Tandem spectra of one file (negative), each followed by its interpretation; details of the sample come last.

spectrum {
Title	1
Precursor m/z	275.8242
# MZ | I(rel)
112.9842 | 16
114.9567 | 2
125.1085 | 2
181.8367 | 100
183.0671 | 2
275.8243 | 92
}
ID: Likely inorganic or metal-containing ion. This scan alone may not settle the call. Elutes at 33.2 min. CE 21.5.

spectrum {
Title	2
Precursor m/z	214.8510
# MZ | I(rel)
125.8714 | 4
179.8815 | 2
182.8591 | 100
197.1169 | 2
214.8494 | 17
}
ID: Likely inorganic or metal-containing ion. This scan alone may not settle the call. The spectrum may be mixed. Elutes at 33.2 min. CE 21.5.

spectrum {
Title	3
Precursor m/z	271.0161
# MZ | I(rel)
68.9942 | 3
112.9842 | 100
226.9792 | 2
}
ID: Likely inorganic or metal-containing ion. Elutes at 33.3 min. CE 21.5.

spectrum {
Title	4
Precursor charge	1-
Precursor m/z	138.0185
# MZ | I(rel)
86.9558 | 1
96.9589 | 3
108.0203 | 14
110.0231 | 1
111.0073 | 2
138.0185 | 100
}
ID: Likely inorganic or metal-containing ion. This scan alone may not settle the call. Elutes at 33.3 min. CE 21.5.

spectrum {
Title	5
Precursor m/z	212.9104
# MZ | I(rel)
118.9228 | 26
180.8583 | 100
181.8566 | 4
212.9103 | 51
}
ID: Likely inorganic or metal-containing ion. The spectrum may be mixed. Elutes at 33.3 min. CE 21.5.

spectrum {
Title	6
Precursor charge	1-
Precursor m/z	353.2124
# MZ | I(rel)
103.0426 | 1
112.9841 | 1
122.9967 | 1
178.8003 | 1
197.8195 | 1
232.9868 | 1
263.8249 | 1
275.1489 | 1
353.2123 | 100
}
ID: Tentative composition C23H29O3-. This scan alone may not settle the call. Elutes at 33.3 min. CE 21.5.

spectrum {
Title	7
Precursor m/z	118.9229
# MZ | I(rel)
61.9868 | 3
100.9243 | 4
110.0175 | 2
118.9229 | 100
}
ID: Likely inorganic or metal-containing ion. This scan alone may not settle the call. The spectrum may be mixed. Elutes at 33.3 min. CE 21.5.

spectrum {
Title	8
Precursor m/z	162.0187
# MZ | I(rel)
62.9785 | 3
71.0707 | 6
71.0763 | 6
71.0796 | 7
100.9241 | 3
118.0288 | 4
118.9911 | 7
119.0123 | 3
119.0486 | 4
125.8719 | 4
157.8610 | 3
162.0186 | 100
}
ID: Likely inorganic or metal-containing ion. This scan alone may not settle the call. The spectrum may be mixed. Elutes at 33.3 min. CE 21.5.

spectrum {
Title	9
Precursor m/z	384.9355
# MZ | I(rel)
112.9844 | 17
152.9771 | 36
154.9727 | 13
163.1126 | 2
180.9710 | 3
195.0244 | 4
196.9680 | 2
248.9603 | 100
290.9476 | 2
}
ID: Likely inorganic or metal-containing ion. Elutes at 33.3 min. CE 21.5.

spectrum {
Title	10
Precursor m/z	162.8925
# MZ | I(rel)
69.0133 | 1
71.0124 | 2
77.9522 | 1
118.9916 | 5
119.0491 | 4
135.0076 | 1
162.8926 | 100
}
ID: Likely inorganic or metal-containing ion. This scan alone may not settle the call. The spectrum may be mixed. Elutes at 33.3 min. CE 21.5.

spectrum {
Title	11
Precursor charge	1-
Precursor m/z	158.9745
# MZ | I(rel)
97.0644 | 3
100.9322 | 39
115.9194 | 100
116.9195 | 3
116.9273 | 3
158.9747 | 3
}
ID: Likely inorganic or metal-containing ion. Elutes at 33.3 min. CE 21.5.

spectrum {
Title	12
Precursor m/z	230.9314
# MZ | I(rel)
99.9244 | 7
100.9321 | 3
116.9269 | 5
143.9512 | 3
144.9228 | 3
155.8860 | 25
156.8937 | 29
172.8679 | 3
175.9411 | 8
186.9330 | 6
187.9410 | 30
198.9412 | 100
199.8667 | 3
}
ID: Likely inorganic or metal-containing ion. Elutes at 33.3 min. CE 21.5.

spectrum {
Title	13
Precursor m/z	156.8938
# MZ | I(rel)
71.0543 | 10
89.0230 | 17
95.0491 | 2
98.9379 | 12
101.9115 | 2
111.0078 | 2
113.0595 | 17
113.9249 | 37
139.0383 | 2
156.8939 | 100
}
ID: Likely inorganic or metal-containing ion. The spectrum may be mixed. Elutes at 33.3 min. CE 21.5.

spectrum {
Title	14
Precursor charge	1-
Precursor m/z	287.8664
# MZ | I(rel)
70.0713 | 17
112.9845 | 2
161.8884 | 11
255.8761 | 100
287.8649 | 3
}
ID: Likely inorganic or metal-containing ion. Elutes at 33.3 min. CE 21.5.

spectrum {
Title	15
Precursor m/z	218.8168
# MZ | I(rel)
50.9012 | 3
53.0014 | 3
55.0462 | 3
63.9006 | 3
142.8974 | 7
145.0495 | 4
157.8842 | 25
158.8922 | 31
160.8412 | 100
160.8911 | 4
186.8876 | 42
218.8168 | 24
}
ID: Likely inorganic or metal-containing ion. The spectrum may be mixed. Elutes at 33.3 min. CE 21.5.

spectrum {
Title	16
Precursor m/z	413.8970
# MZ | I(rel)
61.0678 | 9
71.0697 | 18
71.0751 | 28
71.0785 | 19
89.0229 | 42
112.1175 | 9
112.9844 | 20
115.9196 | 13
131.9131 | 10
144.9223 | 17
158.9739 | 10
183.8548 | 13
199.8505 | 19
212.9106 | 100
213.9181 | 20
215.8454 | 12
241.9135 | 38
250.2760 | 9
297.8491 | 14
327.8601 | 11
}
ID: Likely inorganic or metal-containing ion. Elutes at 33.4 min. CE 21.5.

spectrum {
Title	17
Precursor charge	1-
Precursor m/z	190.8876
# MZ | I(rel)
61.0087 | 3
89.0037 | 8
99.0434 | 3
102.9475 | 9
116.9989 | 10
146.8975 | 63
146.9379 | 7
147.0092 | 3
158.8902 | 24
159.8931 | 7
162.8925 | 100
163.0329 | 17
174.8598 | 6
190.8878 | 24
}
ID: Likely inorganic or metal-containing ion. The spectrum may be mixed. Elutes at 33.4 min. CE 21.5.

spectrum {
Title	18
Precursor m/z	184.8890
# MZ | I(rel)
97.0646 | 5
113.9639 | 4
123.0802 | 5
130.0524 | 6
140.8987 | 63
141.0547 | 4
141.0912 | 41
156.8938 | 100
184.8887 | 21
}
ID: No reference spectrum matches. Formula: undetermined. Precursor loses CO to 156.8938, CO2 to 140.8987. The spectrum may be mixed. Elutes at 33.4 min. CE 21.5.

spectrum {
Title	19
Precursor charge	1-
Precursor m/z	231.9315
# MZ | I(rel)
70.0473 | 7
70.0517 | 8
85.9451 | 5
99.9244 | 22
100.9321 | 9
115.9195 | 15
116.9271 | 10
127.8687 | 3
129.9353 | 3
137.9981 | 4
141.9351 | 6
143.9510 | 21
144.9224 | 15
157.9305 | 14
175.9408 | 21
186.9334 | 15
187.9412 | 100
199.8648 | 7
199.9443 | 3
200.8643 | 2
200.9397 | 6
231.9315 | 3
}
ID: Likely inorganic or metal-containing ion. Elutes at 33.4 min. CE 21.5.

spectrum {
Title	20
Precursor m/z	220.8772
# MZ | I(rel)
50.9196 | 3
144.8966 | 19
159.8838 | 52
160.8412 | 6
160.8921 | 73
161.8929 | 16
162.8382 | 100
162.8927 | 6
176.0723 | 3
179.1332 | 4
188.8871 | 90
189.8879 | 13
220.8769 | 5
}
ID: Likely inorganic or metal-containing ion. Elutes at 33.4 min. CE 21.5.

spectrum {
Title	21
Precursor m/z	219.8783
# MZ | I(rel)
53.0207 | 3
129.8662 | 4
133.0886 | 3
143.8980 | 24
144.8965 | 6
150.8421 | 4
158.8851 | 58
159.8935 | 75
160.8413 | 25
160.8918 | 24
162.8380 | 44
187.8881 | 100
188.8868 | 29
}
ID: Likely inorganic or metal-containing ion. Elutes at 33.4 min. CE 21.5.

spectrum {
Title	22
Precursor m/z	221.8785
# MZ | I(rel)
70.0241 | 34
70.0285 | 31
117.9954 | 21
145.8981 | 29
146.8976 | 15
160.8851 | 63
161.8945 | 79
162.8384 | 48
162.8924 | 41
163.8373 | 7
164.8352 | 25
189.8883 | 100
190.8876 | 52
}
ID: Likely inorganic or metal-containing ion. Elutes at 33.4 min. CE 21.5.

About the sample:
Organism or sample type: Solanum lycopersicum
MS platform: Thermo Q Exactive Plus Orbitrap
Preparation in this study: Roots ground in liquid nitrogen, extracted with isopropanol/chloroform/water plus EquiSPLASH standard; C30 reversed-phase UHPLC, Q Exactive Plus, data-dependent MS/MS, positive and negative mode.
Method: C30 reversed phase, negative mode
Material: roots
Treatment: hypoxia (48 h waterlogging)
Extract: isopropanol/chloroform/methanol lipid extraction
Strain: Moneymaker
Data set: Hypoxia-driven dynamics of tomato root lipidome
